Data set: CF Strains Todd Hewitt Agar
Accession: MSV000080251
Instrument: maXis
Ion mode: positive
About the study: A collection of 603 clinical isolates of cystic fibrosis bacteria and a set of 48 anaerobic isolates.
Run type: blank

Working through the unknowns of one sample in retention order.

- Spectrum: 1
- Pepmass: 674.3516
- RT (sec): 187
136.077 9%
147.075 9%
172.080 8%
192.086 10%
233.126 24%
244.128 100%
245.129 8%
261.122 18% [C14H17N2O3+]
268.163 15% [C13H22N3O3+]
376.204 7%
400.442 8%
407.191 13% [C19H27N4O6+]
495.060 9%
495.817 8%
504.238 19%
505.248 11%
547.190 8%
605.496 7%
Interpretation: Tentative composition C32H48N7O9+.
Structure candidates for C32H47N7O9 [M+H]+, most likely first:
- 0.20 CC(N)C(=O)NC(C(=O)N1CCCC1C(=O)NC(Cc1ccc(O)cc1)C(=O)N1CCCC1C(=O)NC(CCC(N)=O)C(=O)O)C(C)C
- 0.80 not listed

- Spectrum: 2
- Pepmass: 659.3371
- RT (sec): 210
120.085 11%
135.002 11%
245.112 100%
246.120 11%
247.111 17%
261.902 12%
268.165 11% [C13H22N3O3+]
387.243 11%
388.244 13%
415.275 13%
422.321 12%
431.956 13%
458.930 13%
465.306 11%
476.301 13%
487.442 12%
489.235 34%
631.834 12%
Interpretation: Tentative composition C27H47N8O11+. This spectrum alone may not be enough to confirm it.

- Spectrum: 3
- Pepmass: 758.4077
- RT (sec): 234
215.140 19%
218.143 15%
227.104 46%
228.144 15% [C9H18N5O2+]
245.133 25%
268.168 29% [C18H22NO+]
326.170 23%
344.181 100%
358.202 18%
387.232 25%
415.226 15%
451.525 15%
542.249 15% [C28H36N3O8+]
588.301 60%
589.299 18%
590.306 16%
614.742 20%
758.409 21% [C37H56N7O10+ (precursor)]
Interpretation: C37H56N7O10+; most likely C37H55N7O10 as [M+H]+. No structure assigned. A better scan would help confirm this.
Structure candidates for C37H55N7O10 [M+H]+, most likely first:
- 0.16 CC(NC(=O)C(N)C(C)C)C(=O)N1CCCC1C(=O)NC(Cc1ccccc1)C(=O)N1CCCC1C(=O)NC(CCC(=O)O)C(=O)NC(C(=O)O)C(C)C (in silico)
- 0.84 not listed
